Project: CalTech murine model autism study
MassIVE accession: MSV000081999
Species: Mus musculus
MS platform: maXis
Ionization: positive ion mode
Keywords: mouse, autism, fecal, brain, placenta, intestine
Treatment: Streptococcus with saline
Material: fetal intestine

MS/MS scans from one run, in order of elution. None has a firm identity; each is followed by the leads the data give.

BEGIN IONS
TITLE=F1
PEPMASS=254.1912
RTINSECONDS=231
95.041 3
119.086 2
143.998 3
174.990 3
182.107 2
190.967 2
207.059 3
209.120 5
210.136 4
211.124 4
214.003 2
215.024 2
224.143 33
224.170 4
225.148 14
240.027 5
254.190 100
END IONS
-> Tentative composition C18H24N+. This scan alone may not settle the call.

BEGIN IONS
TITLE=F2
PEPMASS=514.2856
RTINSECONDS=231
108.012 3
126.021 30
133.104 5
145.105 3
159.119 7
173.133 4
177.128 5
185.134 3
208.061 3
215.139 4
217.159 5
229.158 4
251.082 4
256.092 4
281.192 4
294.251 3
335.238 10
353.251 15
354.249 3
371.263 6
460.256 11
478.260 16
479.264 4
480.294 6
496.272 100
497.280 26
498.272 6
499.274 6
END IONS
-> Ion formula C26H44NO7S+; adduct and structure open. This scan alone may not settle the call.
Chance of each structure for C26H43NO7S [M+H]+: 0.17 7-oxo-taurodeoxycholate, CC(CCC(=O)NCCS(=O)(=O)O)C1CCC2C3C(=O)CC4CC(O)CCC4(C)C3CC(O)C12C; 0.83 none of these
Peak formulas, by exact mass: m/z 133.104 C7H17S+; m/z 177.128 C12H17O+; m/z 217.159 C15H21O+; m/z 335.238 C24H31O+ (C2H13NO6S lost); m/z 353.251 C21H37O2S+ (C5H7NO5 lost); m/z 371.263 C21H39O3S+ (C5H5NO4 lost); m/z 496.272 C26H42NO6S+ (H2O lost); m/z 497.280 C26H43NO6S+•

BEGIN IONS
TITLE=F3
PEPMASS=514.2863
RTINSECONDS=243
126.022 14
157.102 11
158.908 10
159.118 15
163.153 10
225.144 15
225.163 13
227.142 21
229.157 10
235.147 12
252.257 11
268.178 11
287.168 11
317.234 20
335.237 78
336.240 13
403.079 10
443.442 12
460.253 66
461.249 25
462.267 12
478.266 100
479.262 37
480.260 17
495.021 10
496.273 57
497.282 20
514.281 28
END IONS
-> Tentative composition C26H44NO7S+.

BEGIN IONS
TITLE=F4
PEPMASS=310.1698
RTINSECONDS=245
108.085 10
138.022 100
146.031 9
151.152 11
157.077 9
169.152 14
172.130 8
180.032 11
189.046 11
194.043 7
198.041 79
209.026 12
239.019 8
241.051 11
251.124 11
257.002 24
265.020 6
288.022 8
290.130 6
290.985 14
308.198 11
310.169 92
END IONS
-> Losses from the precursor: C2H8NO4P to 169.152. No confident formula. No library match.

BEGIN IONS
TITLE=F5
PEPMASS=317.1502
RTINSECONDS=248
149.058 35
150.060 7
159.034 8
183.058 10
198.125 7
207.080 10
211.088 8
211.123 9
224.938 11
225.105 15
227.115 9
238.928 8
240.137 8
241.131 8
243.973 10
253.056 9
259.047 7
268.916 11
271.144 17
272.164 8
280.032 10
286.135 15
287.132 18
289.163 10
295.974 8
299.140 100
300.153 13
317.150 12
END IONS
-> Likely formula C17H20N2O4 ([M+H]+, ion C17H21N2O4+). Much of the strong signal is not assigned to this ion.

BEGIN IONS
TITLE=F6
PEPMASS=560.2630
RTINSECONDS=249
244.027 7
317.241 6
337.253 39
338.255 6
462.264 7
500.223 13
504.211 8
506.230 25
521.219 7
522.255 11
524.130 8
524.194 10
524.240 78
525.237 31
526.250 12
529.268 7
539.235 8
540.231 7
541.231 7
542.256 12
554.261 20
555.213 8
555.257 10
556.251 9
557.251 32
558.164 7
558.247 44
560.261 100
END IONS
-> No confident formula. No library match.

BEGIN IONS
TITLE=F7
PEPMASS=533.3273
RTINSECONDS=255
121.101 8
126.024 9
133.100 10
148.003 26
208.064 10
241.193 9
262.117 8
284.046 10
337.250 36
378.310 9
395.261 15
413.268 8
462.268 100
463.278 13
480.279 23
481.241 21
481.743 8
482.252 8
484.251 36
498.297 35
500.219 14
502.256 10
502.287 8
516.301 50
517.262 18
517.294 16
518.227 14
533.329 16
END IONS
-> [M+NH4]+ of C26H45NO7S; probably Taurocholic acid, CC(CCC(=O)NCCS(=O)(=O)O)C1CCC2C3C(O)CC4CC(O)CCC4(C)C3CC(O)C12C or a near isomer. Class: Steroids and steroid derivatives.
Chance of each structure for C26H45NO7S [M+NH4]+: 0.20 Taurocholic acid, CC(CCC(=O)NCCS(=O)(=O)O)C1CCC2C3C(O)CC4CC(O)CCC4(C)C3CC(O)C12C; 0.09 CC(CCC(=O)NCCS(=O)(=O)O)C1CCC2C3(O)CCC4CC(O)CCC4(C)C3CC(O)C12C; 0.05 CC(CCC(=O)NCCS(=O)(=O)O)C1CCC2C3C(O)CC4CC(O)CCC4(C)C3(O)CCC12C; 0.05 CC1CC(O)CC2CC(O)C3C(CC(O)C4(C)C(C(C)CCC(=O)NCCS(=O)(=O)O)CCC34)C12; 0.04 CC(CCC(=O)NCCS(=O)(=O)O)C1C(O)CC2C3C(O)CC4CC(O)CCC4(C)C3CCC21C; 0.57 none of these
Peak formulas, by exact mass: m/z 121.101 C9H13+; m/z 208.064 C7H14NO4S+; m/z 241.193 C13H25N2O2+; m/z 337.250 C19H33N2O3+ (C7H16O4S lost); m/z 395.261 C23H39O3S+ (C3H10N2O4 lost); m/z 413.268 C18H41N2O6S+ (C8H8O lost); m/z 462.268 C26H40NO4S+ (H9NO3 lost); m/z 463.278 C26H41NO4S+•; m/z 480.279 C26H42NO5S+ (2 H2O + NH3 lost); m/z 502.287 C25H44NO7S+ (CH5N lost); m/z 516.301 C26H46NO7S+ (NH3 lost); m/z 517.294 C25H45N2O7S+ (CH4 lost); m/z 533.329 C26H49N2O7S+ precursor

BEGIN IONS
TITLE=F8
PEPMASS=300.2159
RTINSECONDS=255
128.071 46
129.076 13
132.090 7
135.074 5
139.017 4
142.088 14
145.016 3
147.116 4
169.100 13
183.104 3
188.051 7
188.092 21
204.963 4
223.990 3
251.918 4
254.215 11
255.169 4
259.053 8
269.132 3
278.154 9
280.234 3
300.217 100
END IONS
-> Tentative composition C16H30NO4+. This scan alone may not settle the call.

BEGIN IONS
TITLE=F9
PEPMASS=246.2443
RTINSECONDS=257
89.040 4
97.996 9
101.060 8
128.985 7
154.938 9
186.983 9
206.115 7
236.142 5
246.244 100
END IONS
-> Tentative composition C14H32NO2+. This scan alone may not settle the call.

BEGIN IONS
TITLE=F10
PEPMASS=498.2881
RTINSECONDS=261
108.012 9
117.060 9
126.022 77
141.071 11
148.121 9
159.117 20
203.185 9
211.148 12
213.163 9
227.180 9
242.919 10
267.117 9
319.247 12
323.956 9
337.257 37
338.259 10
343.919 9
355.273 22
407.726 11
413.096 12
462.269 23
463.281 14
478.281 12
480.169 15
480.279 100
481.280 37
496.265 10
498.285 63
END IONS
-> Losses from the precursor: H2O to 480.279, HF to 478.281. By mass alone: 159.117 C12H15+, 141.071 C11H9+. No confident formula. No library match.

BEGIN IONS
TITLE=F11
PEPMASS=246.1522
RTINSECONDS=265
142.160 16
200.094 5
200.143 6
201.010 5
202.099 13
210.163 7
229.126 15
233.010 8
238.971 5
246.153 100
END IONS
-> Ion formula C12H24NO2S+; adduct and structure open. This scan alone may not settle the call.

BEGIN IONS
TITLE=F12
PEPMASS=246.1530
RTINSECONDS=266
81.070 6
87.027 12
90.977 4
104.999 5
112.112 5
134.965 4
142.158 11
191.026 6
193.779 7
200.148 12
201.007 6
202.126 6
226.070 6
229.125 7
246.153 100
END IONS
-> Tentative composition C12H24NO2S+.

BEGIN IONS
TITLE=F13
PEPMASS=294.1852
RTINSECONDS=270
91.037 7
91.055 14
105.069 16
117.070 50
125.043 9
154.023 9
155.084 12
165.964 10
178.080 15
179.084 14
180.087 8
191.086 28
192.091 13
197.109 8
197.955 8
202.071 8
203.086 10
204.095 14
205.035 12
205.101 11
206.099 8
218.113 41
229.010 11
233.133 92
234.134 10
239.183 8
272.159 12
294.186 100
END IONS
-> Ion formula C20H24NO+; adduct and structure open. This scan alone may not settle the call.
Peak formulas, by exact mass: m/z 91.055 C7H7+; m/z 117.070 C9H9+ (C11H15NO lost); m/z 191.086 C15H11+ (C5H13NO lost); m/z 204.095 C16H12+•; m/z 205.101 C16H13+ (C4H11NO lost); m/z 233.133 C18H17+ (C2H7NO lost); m/z 294.186 C20H24NO+ precursor

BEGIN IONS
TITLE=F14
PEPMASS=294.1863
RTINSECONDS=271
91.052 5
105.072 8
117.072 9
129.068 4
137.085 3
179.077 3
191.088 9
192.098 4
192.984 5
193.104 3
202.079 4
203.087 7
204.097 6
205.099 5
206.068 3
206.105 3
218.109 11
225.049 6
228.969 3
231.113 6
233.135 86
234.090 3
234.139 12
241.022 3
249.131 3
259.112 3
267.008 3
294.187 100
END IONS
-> Tentative composition C20H24NO+.

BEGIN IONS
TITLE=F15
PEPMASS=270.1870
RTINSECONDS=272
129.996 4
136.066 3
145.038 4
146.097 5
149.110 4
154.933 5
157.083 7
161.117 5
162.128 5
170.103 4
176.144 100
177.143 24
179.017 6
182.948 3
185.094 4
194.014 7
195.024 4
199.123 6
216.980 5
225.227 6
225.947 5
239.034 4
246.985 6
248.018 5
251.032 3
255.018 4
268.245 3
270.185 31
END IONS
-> Likely formula C18H23NO ([M+H]+, ion C18H24NO+). This scan alone may not settle the call.
Peak formulas, by exact mass: m/z 146.097 C10H12N+ (C8H12O lost); m/z 162.128 C11H16N+ (C7H8O lost); m/z 176.144 C12H18N+ (C6H6O lost); m/z 270.185 C18H24NO+ precursor

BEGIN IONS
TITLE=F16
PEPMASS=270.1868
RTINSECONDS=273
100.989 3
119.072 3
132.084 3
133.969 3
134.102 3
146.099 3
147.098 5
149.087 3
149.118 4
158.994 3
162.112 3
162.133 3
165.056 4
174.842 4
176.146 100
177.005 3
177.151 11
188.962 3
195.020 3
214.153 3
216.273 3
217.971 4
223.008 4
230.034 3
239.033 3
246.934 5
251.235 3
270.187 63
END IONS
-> Tentative composition C18H24NO+. This scan alone may not settle the call. Much of the strong signal is not assigned to this ion.

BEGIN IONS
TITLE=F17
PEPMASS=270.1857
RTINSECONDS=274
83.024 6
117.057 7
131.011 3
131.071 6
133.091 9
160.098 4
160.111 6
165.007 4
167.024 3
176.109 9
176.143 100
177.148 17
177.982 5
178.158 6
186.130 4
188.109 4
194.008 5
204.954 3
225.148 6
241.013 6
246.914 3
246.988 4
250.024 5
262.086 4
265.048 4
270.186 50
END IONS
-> Likely formula C18H23NO ([M+H]+, ion C18H24NO+).
Peak formulas, by exact mass: m/z 176.143 C12H18N+ (C6H6O lost); m/z 270.186 C18H24NO+ precursor

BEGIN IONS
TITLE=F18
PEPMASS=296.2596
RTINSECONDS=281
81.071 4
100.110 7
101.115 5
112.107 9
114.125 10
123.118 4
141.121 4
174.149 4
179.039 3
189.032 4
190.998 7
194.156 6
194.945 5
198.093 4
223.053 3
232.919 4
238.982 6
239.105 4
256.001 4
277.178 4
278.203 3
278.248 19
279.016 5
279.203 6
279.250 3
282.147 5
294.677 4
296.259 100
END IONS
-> Tentative composition C18H34NO2+.

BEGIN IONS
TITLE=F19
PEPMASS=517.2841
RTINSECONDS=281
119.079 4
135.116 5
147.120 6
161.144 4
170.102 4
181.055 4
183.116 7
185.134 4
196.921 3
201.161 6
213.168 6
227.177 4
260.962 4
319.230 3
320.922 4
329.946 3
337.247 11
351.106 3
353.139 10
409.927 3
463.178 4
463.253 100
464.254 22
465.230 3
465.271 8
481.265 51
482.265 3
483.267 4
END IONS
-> Likely formula C26H44O8S ([M+H]+, ion C26H45O8S+).
Chance of each structure for C26H44O8S [M+H]+: 0.14 CC(CCC(=O)OCCS(=O)(=O)O)C1CCC2C3C(O)CC4CC(O)CCC4(C)C3CC(O)C12C; 0.86 none of these
Peak formulas, by exact mass: m/z 147.120 C8H19S+; m/z 183.116 C14H15+; m/z 185.134 C14H17+; m/z 213.168 C13H25S+; m/z 463.253 C26H39O5S+ (3 H2O lost); m/z 481.265 C26H41O6S+ (2 H2O lost)
